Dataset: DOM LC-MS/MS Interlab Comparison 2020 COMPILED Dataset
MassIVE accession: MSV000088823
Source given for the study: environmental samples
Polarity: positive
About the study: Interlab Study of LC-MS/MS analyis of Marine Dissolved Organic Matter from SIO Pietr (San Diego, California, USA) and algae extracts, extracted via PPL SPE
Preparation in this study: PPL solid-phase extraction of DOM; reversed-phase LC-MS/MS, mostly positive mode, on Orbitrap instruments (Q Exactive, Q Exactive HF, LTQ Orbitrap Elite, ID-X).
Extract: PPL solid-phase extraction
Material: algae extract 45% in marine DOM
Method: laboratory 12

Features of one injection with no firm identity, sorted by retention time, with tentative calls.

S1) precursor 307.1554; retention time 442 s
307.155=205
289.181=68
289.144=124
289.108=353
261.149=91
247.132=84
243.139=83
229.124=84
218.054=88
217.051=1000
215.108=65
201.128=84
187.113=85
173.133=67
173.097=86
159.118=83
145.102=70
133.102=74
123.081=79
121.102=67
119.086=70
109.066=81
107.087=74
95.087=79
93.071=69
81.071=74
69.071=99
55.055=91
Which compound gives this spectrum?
Ion C17H23O5+, likely [M+H]+ of C17H22O5; structure open. Some main peaks are unassigned, so the spectrum may be mixed.

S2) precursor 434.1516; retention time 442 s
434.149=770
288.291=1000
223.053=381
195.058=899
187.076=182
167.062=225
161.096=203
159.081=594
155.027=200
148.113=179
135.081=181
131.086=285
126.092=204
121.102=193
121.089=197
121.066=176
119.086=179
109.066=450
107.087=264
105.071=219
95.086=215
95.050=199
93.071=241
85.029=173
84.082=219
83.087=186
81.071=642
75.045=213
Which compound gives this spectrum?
Fragments with one fitting formula: 148.113 C10H14N+, 131.086 C10H11+, 119.086 C9H11+, 109.066 C7H9O+, 107.087 C8H11+, 105.071 C8H9+, 95.086 C7H11+, 95.050 C6H7O+, 93.071 C7H9+, 85.029 C4H5O2+, 84.082 C5H10N+, 83.087 C6H11+, 81.071 C6H9+, 75.045 C3H7O2+. Possible markers: 84.082 (lysine or pipecolate immonium). Formula: undetermined. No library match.

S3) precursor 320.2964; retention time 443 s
320.296=1000 C21H38NO+ precursor
303.160=144
302.211=58
285.149=74
275.165=89
261.149=68
257.155=98
243.139=78
228.233=249 C14H30NO+ (C7H8 lost)
215.144=68
215.108=68
187.113=61
173.134=61 C13H17+
173.097=70
171.117=73 C13H15+
161.097=58 C11H13O+
157.102=66 C12H13+
145.102=61 C11H13+
133.102=58
126.023=91
123.081=65
119.086=63 C9H11+
107.086=72 C8H11+
95.087=70 C7H11+
93.071=63 C7H9+
91.055=575 C7H7+
81.071=61 C6H9+
58.066=178 C3H8N+
Annotation?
Ion C21H38NO+, likely [M]+ of C21H38NO; structure open. Estimated probability 0.89.
Candidates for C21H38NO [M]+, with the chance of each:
  benzyl-(12-hydroxydodecyl)-dimethylazanium, C[N+](C)(CCCCCCCCCCCCO)Cc1ccccc1 27%
  benzyl-(2-hydroxydodecyl)-dimethylazanium, CCCCCCCCCCC(O)C[N+](C)(C)Cc1ccccc1 4%
  other 69%

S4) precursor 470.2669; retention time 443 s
470.267=1000 C26H36N3O5+ precursor
453.244=256
425.245=242 C25H33N2O4+ (CH3NO lost)
421.212=83
409.221=190
408.219=883 C25H30NO4+ (CH6N2O lost)
317.150=312 C17H21N2O4+
285.124=392 C16H17N2O3+
257.130=383 C15H17N2O2+
215.128=218
157.102=71 C12H13+
133.102=81
123.081=98
121.102=100
119.087=88 C9H11+
111.045=81 C6H7O2+
109.102=95 C8H13+
109.066=98 C7H9O+
107.086=98 C8H11+
105.071=90 C8H9+
99.045=88 C5H7O2+
97.066=73 C6H9O+
95.086=101 C7H11+
95.050=90 C6H7O+
93.071=108 C7H9+
83.050=102 C5H7O+
81.071=102 C6H9+
59.050=74 C3H7O+
What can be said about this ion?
Ion formula probably C26H36N3O5+. This scan alone may not settle the call. Estimated probability 0.89.

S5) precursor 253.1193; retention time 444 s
253.119=1000 C12H17N2O4+ precursor
235.133=21
221.093=193 C11H13N2O3+ (CH4O lost)
211.096=15
207.139=13
198.082=37
194.106=102 C10H14N2O2+•
193.123=21
193.099=117 C10H13N2O2+ (C2H4O2 lost)
189.067=58 C10H9N2O2+ (C2H8O2 lost)
179.107=14 C11H15O2+ (CH2N2O2 lost)
175.112=21
165.092=13 C10H13O2+ (C2H4N2O2 lost)
162.075=16
161.072=254 C9H9N2O+ (C3H8O3 lost)
149.097=17 C10H13O+
147.118=13 C11H15+
147.056=27 C8H7N2O+
134.084=14
133.102=21
133.077=28 C8H9N2+
123.081=16
121.102=15
119.086=21 C9H11+
109.102=14 C8H13+
107.086=20 C8H11+
95.086=15 C7H11+
69.071=14 C5H9+
Identity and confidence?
Ion C12H17N2O4+, likely [M+H]+ of C12H16N2O4; structure open. This scan alone may not settle the call. Estimated probability 0.86.

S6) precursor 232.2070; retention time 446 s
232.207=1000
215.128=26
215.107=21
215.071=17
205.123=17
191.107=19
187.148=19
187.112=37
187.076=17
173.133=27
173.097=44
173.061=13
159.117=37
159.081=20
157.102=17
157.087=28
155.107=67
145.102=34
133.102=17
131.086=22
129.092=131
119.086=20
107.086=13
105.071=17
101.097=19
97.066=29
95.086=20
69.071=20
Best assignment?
Ion formula probably C16H26N+.

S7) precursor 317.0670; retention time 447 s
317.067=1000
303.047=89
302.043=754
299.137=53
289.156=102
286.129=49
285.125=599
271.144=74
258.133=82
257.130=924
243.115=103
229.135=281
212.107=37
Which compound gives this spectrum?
Ion formula C16H13O7+; adduct and structure open.

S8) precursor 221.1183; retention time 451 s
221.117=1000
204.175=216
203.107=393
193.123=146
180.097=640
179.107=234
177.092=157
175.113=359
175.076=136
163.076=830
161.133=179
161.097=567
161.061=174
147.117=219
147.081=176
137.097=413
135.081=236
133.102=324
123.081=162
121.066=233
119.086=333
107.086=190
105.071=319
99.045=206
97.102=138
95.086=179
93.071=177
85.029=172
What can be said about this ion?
Losses from the precursor: H2O to 203.107, C2H2O to 179.107, CH2O2 to 175.113, C2H4O2 to 161.097. Fragments with one fitting formula: 161.133 C12H17+, 147.117 C11H15+, 119.086 C9H11+, 107.086 C8H11+, 105.071 C8H9+, 99.045 C5H7O2+, 97.102 C7H13+, 95.086 C7H11+, 93.071 C7H9+, 85.029 C4H5O2+. Formula: undetermined. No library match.

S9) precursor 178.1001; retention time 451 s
178.100=1000 C8H17ClNO+ precursor
161.097=46
142.123=110 C8H16NO+ (HCl lost)
137.097=64
133.102=84
125.097=279
121.102=40
119.086=93
107.086=127
105.071=69
100.113=101 C6H14N+ (C2H3ClO lost)
100.077=93 C5H10NO+ (C3H7Cl lost)
97.102=579 C7H13+ (CH4ClNO lost)
95.087=34 C7H11+ (CH6ClNO lost)
93.071=34 C7H9+ (CH8ClNO lost)
91.055=44
86.061=104 C4H8NO+ (C4H9Cl lost)
83.087=516 C6H11+ (C2H6ClNO lost)
81.071=71 C6H9+ (C2H8ClNO lost)
79.055=60 C6H7+ (C2H10ClNO lost)
72.046=39 C3H6NO+
69.071=51 C5H9+
69.035=49 C4H5O+
67.055=36 C5H7+
58.066=33 C3H8N+
57.071=146 C4H9+
55.055=297 C4H7+
55.019=55 C3H3O+
Annotation?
Ion C8H17ClNO+, likely [M+H]+ of C8H16ClNO; structure open. Estimated probability 0.87.
Candidates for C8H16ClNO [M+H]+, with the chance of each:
  8-chlorooctanamide, NC(=O)CCCCCCCCl 34%
  3-chlorooctanamide, CCCCCC(Cl)CC(N)=O 6%
  other 60%

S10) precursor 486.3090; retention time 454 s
486.309=418 C25H44NO8+ precursor
245.158=71
244.155=1000 C12H22NO4+
202.108=87 C9H16NO4+
187.097=52 C9H15O4+
145.050=159 C6H9O4+
123.118=228 C9H15+
119.086=40 C9H11+
119.035=42 C4H7O4+
102.092=70 C5H12NO+
101.024=201 C4H5O3+
95.087=48 C7H11+
84.082=78 C5H10N+
81.071=115 C6H9+
Identity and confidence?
Ion formula probably C25H44NO8+. Estimated probability 0.73.
Candidates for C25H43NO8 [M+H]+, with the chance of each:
  CC(C)OC(=O)CCC(=O)OCCN1C(C)(C)CC(OC(=O)CCC(=O)OC(C)C)CC1(C)C (in silico) 11%
  other 89%

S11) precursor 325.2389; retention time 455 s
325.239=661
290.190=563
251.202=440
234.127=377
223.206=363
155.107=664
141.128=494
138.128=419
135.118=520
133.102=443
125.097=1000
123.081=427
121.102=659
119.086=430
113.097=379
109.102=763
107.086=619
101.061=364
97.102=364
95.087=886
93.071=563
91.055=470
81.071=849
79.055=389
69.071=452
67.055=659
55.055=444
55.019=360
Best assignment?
Fragments with one fitting formula: 138.128 C9H16N+, 135.118 C10H15+, 119.086 C9H11+, 113.097 C7H13O+, 109.102 C8H13+, 107.086 C8H11+, 101.061 C5H9O2+, 97.102 C7H13+, 95.087 C7H11+, 93.071 C7H9+, 91.055 C7H7+, 81.071 C6H9+, 79.055 C6H7+, 69.071 C5H9+, 67.055 C5H7+, 55.055 C4H7+, 55.019 C3H3O+. Possible markers: 91.055 (benzyl or tropylium). Formula: undetermined. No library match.

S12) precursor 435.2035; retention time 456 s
435.205=161 C23H31O8+ precursor
417.188=154
371.188=125 C22H27O5+ (CH2O2 + H2O lost)
289.294=385
288.291=1000
270.281=120
145.102=143 C11H13+
135.081=148
133.102=132
126.023=308
123.081=157
121.102=147
119.086=140 C9H11+
111.045=117 C6H7O2+
109.102=184 C8H13+
109.066=173 C7H9O+
107.086=209 C8H11+
106.087=170
105.071=151 C8H9+
95.087=245 C7H11+
93.071=137 C7H9+
87.045=164 C4H7O2+
85.030=161 C4H5O2+
83.050=145 C5H7O+
81.071=213 C6H9+
75.045=338 C3H7O2+
71.050=132 C4H7O+
69.071=156 C5H9+
Best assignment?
Ion formula probably C23H31O8+. Estimated probability 0.56.

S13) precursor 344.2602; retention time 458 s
344.260=1000 C22H34NO2+ precursor
327.160=28
299.165=31
285.150=21
281.155=16
241.237=55
240.233=146 C15H30NO+
239.144=17
229.183=80 C16H23N+•
226.217=193 C14H28NO+
214.160=52 C15H20N+
183.118=13 C14H15+
157.102=14 C12H13+
147.081=13 C10H11O+
145.102=14 C11H13+
144.139=22 C8H18NO+
133.102=13
123.081=14
121.102=16
119.086=16 C9H11+
109.102=24 C8H13+
107.087=19 C8H11+
105.071=14 C8H9+
99.045=17 C5H7O2+
95.086=24 C7H11+
93.071=19 C7H9+
81.071=24 C6H9+
69.071=14 C5H9+
Best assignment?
Ion C22H34NO2+, likely [M+H]+ of C22H33NO2; structure open. Estimated probability 0.71.

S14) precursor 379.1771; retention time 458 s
379.177=1000 C20H27O7+ precursor
361.166=646 C20H25O6+ (H2O lost)
343.155=416 C20H23O5+ (2 H2O lost)
333.172=386 C19H25O5+ (CH2O2 lost)
319.156=400 C18H23O5+ (C2H4O2 lost)
315.160=449 C19H23O4+ (CH2O2 + H2O lost)
301.145=506 C18H21O4+ (C2H6O3 lost)
287.165=359 C18H23O3+ (C2H4O4 lost)
273.150=389 C17H21O3+
255.139=431 C17H19O2+
241.123=411 C16H17O2+
171.117=402 C13H15+
157.102=444 C12H13+
145.102=384 C11H13+
133.102=408
125.097=810 C8H13O+
123.081=545
121.102=579
119.086=568 C9H11+
109.102=539 C8H13+
109.066=501 C7H9O+
107.086=637 C8H11+
105.071=400 C8H9+
97.066=468 C6H9O+
95.086=637 C7H11+
93.071=585 C7H9+
81.071=629 C6H9+
69.071=415 C5H9+
What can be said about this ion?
Ion C20H27O7+, likely [M+H]+ of C20H26O7; structure open. Estimated probability 0.84.

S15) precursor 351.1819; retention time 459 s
351.181=704 C19H27O6+ precursor
333.172=570 C19H25O5+ (H2O lost)
315.161=351 C19H23O4+ (2 H2O lost)
287.166=460 C18H23O3+ (CH2O2 + H2O lost)
245.117=317
217.124=354 C14H17O2+
175.113=304 C12H15O+
171.118=311 C13H15+
159.118=347 C12H15+
157.102=379 C12H13+
147.117=399 C11H15+
145.102=315 C11H13+
133.102=470
123.081=359
121.102=467
119.086=542 C9H11+
111.081=327 C7H11O+
109.102=357 C8H13+
109.066=385 C7H9O+
107.086=531 C8H11+
105.071=353 C8H9+
101.061=1000 C5H9O2+
97.066=322 C6H9O+
95.086=496 C7H11+
95.050=301 C6H7O+
93.071=441 C7H9+
81.071=378 C6H9+
69.071=324 C5H9+
Which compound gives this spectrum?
Ion C19H27O6+, likely [M+H]+ of C19H26O6; structure open. This scan alone may not settle the call. Estimated probability 0.82.

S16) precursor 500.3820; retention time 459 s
233.175=43 C12H25O4+
175.134=118 C9H19O3+
117.092=356 C6H13O2+
59.050=1000 C3H7O+
57.035=62 C3H5O+
What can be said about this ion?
[M+NH4]+ of C24H50O9; best candidate, uncertain: PPG (8), CC(O)COC(C)COC(C)COC(C)COC(C)COC(C)COC(C)COC(C)CO. Estimated probability 0.57.
Candidates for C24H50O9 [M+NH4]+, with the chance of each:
  PPG (8), CC(O)COC(C)COC(C)COC(C)COC(C)COC(C)COC(C)COC(C)CO 57%
  CC(O)COC(C)COC(C)COC(C)COCC(C)OCC(C)OCC(C)OCC(C)O 8%
  other 35%

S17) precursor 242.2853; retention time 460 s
242.285=1000 C16H36N+ precursor
214.124=11
197.134=16
197.098=9
186.222=58 C12H28N+ (C4H8 lost)
184.207=26 C12H26N+ (C4H10 lost)
183.118=11
183.102=28
169.102=12
165.092=13
151.076=9
145.101=9
142.160=138 C9H20N+
137.097=9
123.081=19
121.102=11
119.087=12
113.060=9
109.066=9
107.086=10
105.071=9
100.113=11 C6H14N+
97.066=10
95.087=16
93.071=10
81.071=15
58.066=10 C3H8N+
57.071=10 C4H9+
What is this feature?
[M]+ of C16H36N; a weak lead is Tetrabutylammonium, CCCC[N+](CCCC)(CCCC)CCCC or something close to it. Estimated probability 0.65.
Candidates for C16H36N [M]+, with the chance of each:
  Tetrabutylammonium, CCCC[N+](CCCC)(CCCC)CCCC 18%
  other 82%

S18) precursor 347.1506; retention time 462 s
347.151=1000 C19H23O6+ precursor
329.177=949
329.140=527 C19H21O5+ (H2O lost)
311.167=430
301.182=671
301.146=521 C18H21O4+ (CH2O2 lost)
287.167=434
283.172=747
241.123=473 C16H17O2+
227.144=447 C16H19O+
227.108=493 C15H15O2+
171.117=539 C13H15+
159.118=451 C12H15+
157.102=527 C12H13+
149.060=434 C9H9O2+
145.102=559 C11H13+
133.102=423
131.086=490 C10H11+
121.102=462
119.086=564 C9H11+
109.102=427 C8H13+
109.066=432 C7H9O+
107.086=474 C8H11+
105.071=477 C8H9+
95.087=584 C7H11+
93.071=586 C7H9+
83.050=423 C5H7O+
81.071=516 C6H9+
Annotation?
Ion formula C19H23O6+; adduct and structure open. Estimated probability 0.92.

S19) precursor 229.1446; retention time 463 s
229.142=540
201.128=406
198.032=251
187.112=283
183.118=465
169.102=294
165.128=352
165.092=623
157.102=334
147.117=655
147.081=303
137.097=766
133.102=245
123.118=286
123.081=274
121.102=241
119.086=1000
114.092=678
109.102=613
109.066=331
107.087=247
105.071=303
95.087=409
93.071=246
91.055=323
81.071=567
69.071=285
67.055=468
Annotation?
Losses from the precursor: CH2O2 + H2O to 165.128. Fragments with one fitting formula: 123.118 C9H15+, 109.102 C8H13+, 109.066 C7H9O+, 107.087 C8H11+, 95.087 C7H11+, 93.071 C7H9+, 81.071 C6H9+, 69.071 C5H9+, 67.055 C5H7+. Formula: undetermined. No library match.
